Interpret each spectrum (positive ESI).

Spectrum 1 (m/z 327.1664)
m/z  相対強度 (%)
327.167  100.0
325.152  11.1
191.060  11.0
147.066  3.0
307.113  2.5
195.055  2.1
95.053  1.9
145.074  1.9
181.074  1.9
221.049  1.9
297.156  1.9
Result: Mass differences fit CH2O to 297.156. Fragments with one fitting formula: 147.066 C7H7N4+. RT 2.6 min.

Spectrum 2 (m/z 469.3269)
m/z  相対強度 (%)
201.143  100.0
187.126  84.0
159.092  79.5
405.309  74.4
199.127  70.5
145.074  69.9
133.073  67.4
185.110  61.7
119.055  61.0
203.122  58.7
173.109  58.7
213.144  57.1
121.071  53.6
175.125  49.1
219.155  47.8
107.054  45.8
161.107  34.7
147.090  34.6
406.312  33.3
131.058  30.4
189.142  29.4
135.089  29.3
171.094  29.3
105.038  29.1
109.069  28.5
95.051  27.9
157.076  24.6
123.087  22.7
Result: Fragments with one fitting formula: 161.107 C10H13N2+, 159.092 C10H11N2+, 157.076 C10H9N2+. Possible markers: 159.092 (tryptophan immonium). RT 4.0 min.

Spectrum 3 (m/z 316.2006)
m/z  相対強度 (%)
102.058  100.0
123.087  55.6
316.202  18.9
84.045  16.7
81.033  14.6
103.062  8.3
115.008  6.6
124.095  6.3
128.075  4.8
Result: Fragments with one fitting formula: 84.045 C4H6NO+, 81.033 C5H5O+. Possible markers: 84.045 (glutamate or glutamine fragment). RT 2.5 min.

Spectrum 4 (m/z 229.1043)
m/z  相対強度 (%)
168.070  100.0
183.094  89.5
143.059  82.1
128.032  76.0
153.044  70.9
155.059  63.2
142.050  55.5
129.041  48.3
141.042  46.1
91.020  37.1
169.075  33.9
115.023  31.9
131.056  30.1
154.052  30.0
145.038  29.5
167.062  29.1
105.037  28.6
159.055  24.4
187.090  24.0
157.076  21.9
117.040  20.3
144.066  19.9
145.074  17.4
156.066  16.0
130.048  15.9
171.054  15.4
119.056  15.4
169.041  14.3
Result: Fragments with one fitting formula: 156.066 C7H10NO3+. RT 4.0 min.

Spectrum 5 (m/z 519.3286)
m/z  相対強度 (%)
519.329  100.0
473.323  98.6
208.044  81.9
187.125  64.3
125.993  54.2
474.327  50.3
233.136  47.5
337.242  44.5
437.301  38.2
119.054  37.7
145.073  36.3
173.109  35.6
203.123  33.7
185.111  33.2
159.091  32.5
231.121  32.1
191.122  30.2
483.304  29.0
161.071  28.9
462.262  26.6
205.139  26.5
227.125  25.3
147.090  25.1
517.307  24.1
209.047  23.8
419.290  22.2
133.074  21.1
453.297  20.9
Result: Unassigned. RT 3.6 min.

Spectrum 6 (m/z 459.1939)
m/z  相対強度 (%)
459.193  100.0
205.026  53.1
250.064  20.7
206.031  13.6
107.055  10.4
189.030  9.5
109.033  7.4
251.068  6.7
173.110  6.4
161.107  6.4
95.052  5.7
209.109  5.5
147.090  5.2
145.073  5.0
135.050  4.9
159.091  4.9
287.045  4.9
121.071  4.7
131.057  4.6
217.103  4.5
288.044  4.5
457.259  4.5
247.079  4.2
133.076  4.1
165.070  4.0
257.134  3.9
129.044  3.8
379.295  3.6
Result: Fragments with one fitting formula: 161.107 C10H13N2+, 133.076 C8H9N2+. RT 3.9 min.

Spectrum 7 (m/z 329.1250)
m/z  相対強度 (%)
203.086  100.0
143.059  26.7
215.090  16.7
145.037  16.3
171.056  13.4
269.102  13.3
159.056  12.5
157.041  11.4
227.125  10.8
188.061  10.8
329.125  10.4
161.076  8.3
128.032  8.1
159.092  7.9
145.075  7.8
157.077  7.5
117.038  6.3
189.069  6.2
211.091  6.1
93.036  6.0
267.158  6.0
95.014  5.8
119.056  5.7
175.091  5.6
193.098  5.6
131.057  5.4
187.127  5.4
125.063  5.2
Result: Fragments: 171.056 C10H7N2O+, 159.092 C10H11N2+, 157.077 C10H9N2+, 145.075 C9H9N2+. Tentative composition C16H17N4O4+. RT 4.0 min.

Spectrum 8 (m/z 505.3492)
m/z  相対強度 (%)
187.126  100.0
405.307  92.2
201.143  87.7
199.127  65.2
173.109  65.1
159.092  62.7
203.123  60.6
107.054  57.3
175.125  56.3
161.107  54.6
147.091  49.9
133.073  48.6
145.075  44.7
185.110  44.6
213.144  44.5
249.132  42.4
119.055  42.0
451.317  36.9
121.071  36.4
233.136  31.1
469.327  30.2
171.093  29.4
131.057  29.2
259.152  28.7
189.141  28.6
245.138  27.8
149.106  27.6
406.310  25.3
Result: Mass differences fit 2 H2O to 469.327, 3 H2O to 451.317. Fragments with one fitting formula: 161.107 C10H13N2+, 159.092 C10H11N2+. Possible markers: 159.092 (tryptophan immonium). RT 4.2 min.

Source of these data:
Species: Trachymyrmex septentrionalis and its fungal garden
Instrument: impact HD
Sample: latitude and longitude as deposited: 35.86 N, 78.76 W; extract: dichloromethane:methanol 2:1; material: fungus garden
Dataset: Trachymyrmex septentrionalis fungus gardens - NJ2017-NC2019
